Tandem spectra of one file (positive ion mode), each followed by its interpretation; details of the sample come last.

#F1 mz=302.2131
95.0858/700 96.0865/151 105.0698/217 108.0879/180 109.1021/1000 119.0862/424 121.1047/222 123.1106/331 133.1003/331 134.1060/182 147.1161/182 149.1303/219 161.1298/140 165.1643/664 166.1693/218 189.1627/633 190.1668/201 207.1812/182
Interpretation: Candidate ion formulas, none certain: C16H32NO2S+ 0.22. Low-mass fragments fit 165.1643 C12H21+, 119.0862 C9H11+, 109.1021 C8H13+, 105.0698 C8H9+, 95.0858 C7H11+. Elutes at 296 s.

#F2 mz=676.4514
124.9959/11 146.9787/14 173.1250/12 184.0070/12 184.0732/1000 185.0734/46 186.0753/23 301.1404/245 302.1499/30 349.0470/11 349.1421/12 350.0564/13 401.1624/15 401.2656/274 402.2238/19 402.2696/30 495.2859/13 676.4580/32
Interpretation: Likely formula C35H66NO9P ([M+H]+, ion C35H67NO9P+). Class: Glycerophospholipids. Elutes at 412 s.
Assigned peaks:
  676.4580 C35H67NO9P+ (precursor)
  401.2656 C18H42O7P+
  184.0732 C5H15NO4P+

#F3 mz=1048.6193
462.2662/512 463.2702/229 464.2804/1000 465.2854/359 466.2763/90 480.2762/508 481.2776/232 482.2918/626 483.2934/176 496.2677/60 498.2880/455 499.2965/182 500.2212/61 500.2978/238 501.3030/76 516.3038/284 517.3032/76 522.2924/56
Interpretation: Tentative composition C52H94N3O14S2+. This ion alone may not settle the call. Elutes at 252 s.

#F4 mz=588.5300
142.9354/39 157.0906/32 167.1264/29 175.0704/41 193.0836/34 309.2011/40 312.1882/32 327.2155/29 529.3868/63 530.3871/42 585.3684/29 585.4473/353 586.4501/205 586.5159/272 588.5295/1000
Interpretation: Tentative composition C36H71NNaO3+. This ion alone may not settle the call. Elutes at 580 s.

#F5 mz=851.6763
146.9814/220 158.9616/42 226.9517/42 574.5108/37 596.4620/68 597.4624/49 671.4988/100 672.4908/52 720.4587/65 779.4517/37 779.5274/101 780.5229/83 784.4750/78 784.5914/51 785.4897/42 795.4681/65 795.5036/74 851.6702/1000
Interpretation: Tentative composition C50H93NO7P+. The selected precursor is its M+1 isotope peak. Elutes at 654 s.

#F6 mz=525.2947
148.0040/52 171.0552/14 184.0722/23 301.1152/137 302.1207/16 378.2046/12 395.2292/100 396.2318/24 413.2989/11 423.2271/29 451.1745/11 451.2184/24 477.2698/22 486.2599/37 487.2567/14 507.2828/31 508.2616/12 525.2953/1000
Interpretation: Tentative composition C26H47NaO7P+. This ion alone may not settle the call. Elutes at 338 s.
Assigned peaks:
  525.2953 C26H47NaO7P+ (precursor)
  507.2828 C26H45NaO6P+
  477.2698 C25H43NaO5P+
  451.2184 C22H37NaO6P+
  395.2292 C20H37NaO4P+
  301.1152 C12H23NaO5P+

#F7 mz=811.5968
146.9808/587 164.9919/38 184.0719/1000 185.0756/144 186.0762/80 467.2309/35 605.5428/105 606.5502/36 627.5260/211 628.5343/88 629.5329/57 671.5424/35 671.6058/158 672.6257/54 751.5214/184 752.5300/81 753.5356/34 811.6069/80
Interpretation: Tentatively the lipid PC 38:4 (C46H84NO8P, [M+H]+). The selected precursor is its M+1 isotope peak. Elutes at 695 s.

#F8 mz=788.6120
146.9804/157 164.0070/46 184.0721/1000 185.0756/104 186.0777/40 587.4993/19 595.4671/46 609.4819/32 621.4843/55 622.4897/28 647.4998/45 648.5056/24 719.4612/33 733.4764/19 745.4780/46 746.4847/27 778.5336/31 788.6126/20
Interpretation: Likely the lipid PC 36:1 (C44H86NO8P, [M+H]+). Elutes at 731 s.
Assigned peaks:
  788.6126 C44H87NO8P+ (precursor)
  647.4998 C36H72O7P+
  621.4843 C34H70O7P+
  595.4671 C32H68O7P+
  184.0721 C5H15NO4P+

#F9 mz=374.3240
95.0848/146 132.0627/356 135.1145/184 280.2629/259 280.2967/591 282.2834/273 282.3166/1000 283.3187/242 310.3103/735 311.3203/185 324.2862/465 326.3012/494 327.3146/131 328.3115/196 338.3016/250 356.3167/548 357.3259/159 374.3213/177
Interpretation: Tentative composition C21H44NO4+. Elutes at 350 s.
Assigned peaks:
  356.3167 C21H42NO3+
  338.3016 C21H40NO2+
  324.2862 C20H38NO2+
  310.3103 C20H40NO+
  282.3166 C19H40N+
  280.2629 C18H34NO+
  95.0848 C7H11+

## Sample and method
Source given for the study: animalia
MS platform: maXis
Preparation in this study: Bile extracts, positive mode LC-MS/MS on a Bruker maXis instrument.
Material: bile
Method: positive mode LC-MS/MS, maXis
Title: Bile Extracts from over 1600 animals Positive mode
